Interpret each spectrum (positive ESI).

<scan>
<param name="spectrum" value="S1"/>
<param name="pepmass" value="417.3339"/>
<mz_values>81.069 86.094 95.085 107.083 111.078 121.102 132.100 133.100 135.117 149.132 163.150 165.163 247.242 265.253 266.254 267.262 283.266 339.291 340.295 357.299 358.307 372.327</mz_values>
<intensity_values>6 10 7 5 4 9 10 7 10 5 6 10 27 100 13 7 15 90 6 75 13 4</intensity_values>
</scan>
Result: Low-mass fragments fit 165.163 C12H21+, 135.117 C10H15+, 133.100 C10H13+, 95.085 C7H11+, 81.069 C6H9+. It comes off at 9.9 min.

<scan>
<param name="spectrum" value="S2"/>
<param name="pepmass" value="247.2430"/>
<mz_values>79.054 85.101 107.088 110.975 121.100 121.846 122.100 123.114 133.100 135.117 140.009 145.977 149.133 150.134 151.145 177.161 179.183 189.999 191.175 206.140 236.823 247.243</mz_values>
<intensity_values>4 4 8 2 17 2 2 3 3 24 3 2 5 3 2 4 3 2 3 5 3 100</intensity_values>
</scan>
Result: Low-mass fragments fit 133.100 C10H13+, 85.101 C6H13+, 79.054 C6H7+. It comes off at 9.9 min.

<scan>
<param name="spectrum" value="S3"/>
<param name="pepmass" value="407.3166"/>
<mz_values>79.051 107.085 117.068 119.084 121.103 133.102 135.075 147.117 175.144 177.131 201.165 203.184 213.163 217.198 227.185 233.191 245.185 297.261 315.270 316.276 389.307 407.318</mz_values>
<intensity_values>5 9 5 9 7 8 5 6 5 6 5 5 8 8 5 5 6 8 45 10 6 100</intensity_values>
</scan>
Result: Low-mass fragments fit 147.117 C11H15+, 107.085 C8H11+. It comes off at 9.9 min.

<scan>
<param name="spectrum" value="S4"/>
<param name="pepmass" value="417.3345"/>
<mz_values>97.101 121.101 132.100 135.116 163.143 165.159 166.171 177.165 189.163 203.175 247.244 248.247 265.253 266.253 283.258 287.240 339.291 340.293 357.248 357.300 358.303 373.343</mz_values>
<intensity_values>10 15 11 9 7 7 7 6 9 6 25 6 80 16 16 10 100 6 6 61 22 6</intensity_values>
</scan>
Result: Low-mass fragments fit 163.143 C7H19N2O2+, 135.116 C10H15+, 121.101 C9H13+, 97.101 C7H13+. It comes off at 9.9 min.

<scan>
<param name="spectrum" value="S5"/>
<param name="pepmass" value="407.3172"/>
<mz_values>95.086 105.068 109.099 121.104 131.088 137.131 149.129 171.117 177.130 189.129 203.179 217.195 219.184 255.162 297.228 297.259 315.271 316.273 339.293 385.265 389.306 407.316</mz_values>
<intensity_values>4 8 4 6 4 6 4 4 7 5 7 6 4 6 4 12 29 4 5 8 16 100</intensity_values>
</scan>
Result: Best ion formula, uncertain: C25H43O4+. It comes off at 9.9 min.

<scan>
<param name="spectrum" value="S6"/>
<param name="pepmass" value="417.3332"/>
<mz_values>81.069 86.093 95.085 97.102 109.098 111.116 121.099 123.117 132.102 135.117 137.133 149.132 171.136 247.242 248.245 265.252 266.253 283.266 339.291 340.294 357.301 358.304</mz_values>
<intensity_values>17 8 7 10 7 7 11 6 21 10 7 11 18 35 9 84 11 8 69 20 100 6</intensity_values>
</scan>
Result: Low-mass fragments fit 149.132 C11H17+, 137.133 C10H17+, 135.117 C10H15+, 132.102 C6H14NO2+, 123.117 C9H15+, 111.116 C8H15+, 95.085 C7H11+, 81.069 C6H9+. It comes off at 9.9 min.

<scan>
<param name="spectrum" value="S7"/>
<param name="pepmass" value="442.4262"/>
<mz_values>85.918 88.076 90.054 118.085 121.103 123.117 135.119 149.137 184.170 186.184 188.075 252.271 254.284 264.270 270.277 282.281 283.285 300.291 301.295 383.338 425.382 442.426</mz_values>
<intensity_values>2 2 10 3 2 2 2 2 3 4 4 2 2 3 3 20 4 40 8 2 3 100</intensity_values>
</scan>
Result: Best ion formula, uncertain: C27H56NO3+. A better scan would help confirm this. It comes off at 10.0 min.

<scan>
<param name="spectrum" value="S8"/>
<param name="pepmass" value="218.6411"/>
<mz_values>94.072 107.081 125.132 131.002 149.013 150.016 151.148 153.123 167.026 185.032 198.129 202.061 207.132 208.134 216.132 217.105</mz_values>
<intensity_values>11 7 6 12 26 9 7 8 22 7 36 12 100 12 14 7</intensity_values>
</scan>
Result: Not annotated. It comes off at 10.0 min.

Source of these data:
Organism: Mus musculus
Mass spectrometer: maXis
Study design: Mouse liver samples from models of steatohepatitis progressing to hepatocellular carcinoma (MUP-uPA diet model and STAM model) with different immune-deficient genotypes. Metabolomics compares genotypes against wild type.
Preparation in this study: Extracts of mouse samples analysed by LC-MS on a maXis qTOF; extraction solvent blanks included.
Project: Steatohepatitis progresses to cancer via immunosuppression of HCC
Tags: HCC, NAFLD, NASH
